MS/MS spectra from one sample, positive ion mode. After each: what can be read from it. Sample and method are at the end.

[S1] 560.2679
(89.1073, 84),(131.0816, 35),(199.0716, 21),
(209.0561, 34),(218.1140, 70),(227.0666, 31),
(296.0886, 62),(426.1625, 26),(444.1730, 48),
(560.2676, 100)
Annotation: Ion formula probably C22H38N7O10+. A better scan would help confirm this. Eluted at 1.2 min.
Peak assignments: 89.1073 C4H13N2+; 131.0816 C5H11N2O2+; 199.0716 C8H11N2O4+; 209.0561 C9H9N2O4+; 227.0666 C9H11N2O5+; 426.1625 C17H24N5O8+; 444.1730 C17H26N5O9+; 560.2676 C22H38N7O10+ (precursor)

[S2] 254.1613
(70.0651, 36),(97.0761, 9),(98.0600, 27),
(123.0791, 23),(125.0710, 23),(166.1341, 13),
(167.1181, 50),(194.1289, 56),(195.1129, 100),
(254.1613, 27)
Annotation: [M+H]+ of C11H19N5O2; a weak lead is Verpacamide A, NC(N)=NCCCC1NC(=O)C2CCCN2C1=O or something close to it. Likely class: Carboxylic acids and derivatives. Eluted at 1.2 min.
Chance of each structure for C11H19N5O2 [M+H]+: Verpacamide A, NC(N)=NCCCC1NC(=O)C2CCCN2C1=O 57%; other 43%
Peak assignments: 70.0651 C4H8N+; 97.0761 C5H9N2+; 98.0600 C5H8NO+; 123.0791 C6H9N3+•; 125.0710 C6H9N2O+; 166.1341 C9H16N3+; 167.1181 C9H15N2O+; 194.1289 C10H16N3O+; 195.1129 C10H15N2O2+; 254.1613 C11H20N5O2+ (precursor)

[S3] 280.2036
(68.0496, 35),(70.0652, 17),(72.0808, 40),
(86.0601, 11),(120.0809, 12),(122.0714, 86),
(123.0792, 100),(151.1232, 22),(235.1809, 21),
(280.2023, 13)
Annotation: Mass differences fit CH3NO to 235.1809. Low-mass fragments fit 151.1232 C9H15N2+, 122.0714 C6H8N3+, 120.0809 C8H10N+, 86.0601 C4H8NO+, 72.0808 C4H10N+, 70.0652 C4H8N+, 68.0496 C4H6N+. Commonly read as 70.0652 (proline immonium), though other structures fit. Eluted at 1.3 min.

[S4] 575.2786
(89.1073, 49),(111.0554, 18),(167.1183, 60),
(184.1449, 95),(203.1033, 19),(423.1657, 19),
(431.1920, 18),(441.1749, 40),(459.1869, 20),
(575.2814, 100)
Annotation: Ion formula probably C22H39N8O10+. A better scan would help confirm this. Eluted at 1.4 min.
Peak assignments: 89.1073 C4H13N2+; 111.0554 C5H7N2O+; 167.1183 C9H15N2O+; 184.1449 C9H18N3O+; 575.2814 C22H39N8O10+ (precursor)

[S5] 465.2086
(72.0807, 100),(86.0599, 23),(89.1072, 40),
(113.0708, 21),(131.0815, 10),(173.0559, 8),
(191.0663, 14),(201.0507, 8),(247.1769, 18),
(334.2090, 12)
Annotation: Ion formula probably C18H30N6NaO7+. Another ion of the same compound would help confirm this. Eluted at 1.4 min.
Peak assignments: 72.0807 C4H10N+; 86.0599 C4H8NO+; 89.1072 C4H13N2+; 113.0708 C5H9N2O+; 131.0815 C5H11N2O2+; 173.0559 C6H9N2O4+; 191.0663 C6H11N2O5+; 201.0507 C7H9N2O5+; 247.1769 C10H23N4O3+

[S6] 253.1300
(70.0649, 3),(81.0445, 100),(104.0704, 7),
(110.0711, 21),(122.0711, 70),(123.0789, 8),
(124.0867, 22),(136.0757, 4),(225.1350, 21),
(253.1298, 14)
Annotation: Ion formula probably C11H17N4O3+. Eluted at 1.4 min.
Peak assignments: 81.0445 C4H5N2+; 104.0704 C4H10NO2+; 110.0711 C5H8N3+; 122.0711 C6H8N3+; 124.0867 C6H10N3+; 225.1350 C10H17N4O2+; 253.1298 C11H17N4O3+ (precursor)

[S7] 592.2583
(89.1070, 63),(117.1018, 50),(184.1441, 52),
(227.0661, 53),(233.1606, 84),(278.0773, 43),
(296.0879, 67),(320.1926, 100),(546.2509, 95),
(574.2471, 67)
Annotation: Mass differences fit H2O to 574.2471, CH2O2 to 546.2509. Low-mass fragments fit 117.1018 C5H13N2O+, 89.1070 C4H13N2+. Eluted at 1.4 min.

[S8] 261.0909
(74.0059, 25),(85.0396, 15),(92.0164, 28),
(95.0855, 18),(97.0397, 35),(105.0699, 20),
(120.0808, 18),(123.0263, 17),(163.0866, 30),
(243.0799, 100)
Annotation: [M+H]+ of C10H16N2O4S; a weak lead is Biotin sulfoxide, O=C(O)CCCCC1C2NC(=O)NC2C[S+]1[O-] or something close to it. Likely class: Biotin and derivatives. Eluted at 1.5 min.
Chance of each structure for C10H16N2O4S [M+H]+: Biotin sulfoxide, O=C(O)CCCCC1C2NC(=O)NC2C[S+]1[O-] 35%; other 65%
Peak assignments: 74.0059 C2H4NS+; 85.0396 C3H5N2O+; 92.0164 C2H6NOS+; 95.0855 C7H11+; 97.0397 C4H5N2O+; 105.0699 C8H9+; 120.0808 C8H10N+; 123.0263 C7H7S+; 163.0866 C9H11N2O+; 243.0799 C10H15N2O3S+

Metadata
Sample origin: Burkholderia
Mass spectrometer: Orbitrap ID-X
Preparation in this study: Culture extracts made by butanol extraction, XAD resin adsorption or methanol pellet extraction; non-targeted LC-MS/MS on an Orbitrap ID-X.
Method: Orbitrap ID-X LC-MS/MS
Extract: XAD resin
Project: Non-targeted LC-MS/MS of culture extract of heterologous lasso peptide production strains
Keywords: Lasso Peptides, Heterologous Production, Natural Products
